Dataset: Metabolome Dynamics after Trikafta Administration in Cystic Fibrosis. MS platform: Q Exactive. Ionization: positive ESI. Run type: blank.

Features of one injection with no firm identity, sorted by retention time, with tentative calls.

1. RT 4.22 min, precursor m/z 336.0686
x 60.063, rel 6; x 74.948, rel 6; x 146.054, rel 7; x 254.096, rel 37, label C19H12N+ loss of H2O3S; x 256.112, rel 10, label C19H14N+ loss of SO3; x 332.978, rel 8; x 336.068, rel 100, label precursor
ID: Ion C19H14NO3S+, likely [M+H]+ of C19H13NO3S; structure open. Class: Quinolines and derivatives. Confidence 0.74.
Structure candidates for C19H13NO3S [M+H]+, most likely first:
- 3-benzo[b]quinolizin-5-ium-11-ylbenzenesulfonic acid, O=S(=O)([O-])c1cccc(-c2c3ccccc3c[n+]3ccccc23)c1: 0.42
- 2-phenanthridin-6-ylbenzenesulfonic acid, O=S(=O)(O)c1ccccc1-c1nc2ccccc2c2ccccc12: 0.07
- something else: 0.51

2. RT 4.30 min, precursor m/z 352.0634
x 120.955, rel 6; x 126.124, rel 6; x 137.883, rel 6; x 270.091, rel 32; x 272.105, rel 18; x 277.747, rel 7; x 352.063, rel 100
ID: Best ion formula, uncertain: C19H14NO4S+. A better scan would help confirm this.

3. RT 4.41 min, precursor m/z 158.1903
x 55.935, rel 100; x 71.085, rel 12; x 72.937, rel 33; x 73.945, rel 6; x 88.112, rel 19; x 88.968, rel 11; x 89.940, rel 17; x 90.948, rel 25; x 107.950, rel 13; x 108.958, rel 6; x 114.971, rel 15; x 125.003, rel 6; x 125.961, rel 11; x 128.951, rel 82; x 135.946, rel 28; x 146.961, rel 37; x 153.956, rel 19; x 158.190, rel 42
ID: Best ion formula, uncertain: C10H24N+. This spectrum alone may not be enough to confirm it. Much of the strong signal is not assigned to this ion.

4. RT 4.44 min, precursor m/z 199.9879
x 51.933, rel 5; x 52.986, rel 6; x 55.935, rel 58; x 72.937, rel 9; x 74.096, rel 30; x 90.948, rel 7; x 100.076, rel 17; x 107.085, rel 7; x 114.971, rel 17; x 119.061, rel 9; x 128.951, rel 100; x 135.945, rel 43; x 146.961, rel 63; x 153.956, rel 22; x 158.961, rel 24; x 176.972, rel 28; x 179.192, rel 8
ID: Reads as inorganic or metal-containing ion. Confidence 0.80.

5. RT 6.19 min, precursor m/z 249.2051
x 57.070, rel 14, label C4H9+ loss of C9H20O4; x 59.049, rel 100, label C3H7O+ loss of C10H22O3; x 99.044, rel 28, label C5H7O2+ loss of C8H22O2; x 115.111, rel 11, label C7H15O+ loss of C6H14O3
ID: Ion C13H29O4+, likely [M+H]+ of C13H28O4; structure open. Class: Organooxygen compounds. A better scan would help confirm this. Confidence 0.84.
Structure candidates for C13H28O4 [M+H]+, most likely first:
- Tri(propylene glycol) butyl ether, CCCCOCC(C)OCC(C)OCC(C)O: 0.09
- 2-[2-(2-butoxypropoxy)propoxy]propan-1-ol, CCCCOC(C)COC(C)COC(C)CO: 0.03
- 3-[3-(3-butoxypropoxy)propoxy]propan-1-ol, CCCCOCCCOCCCOCCCO: 0.03
- something else: 0.85
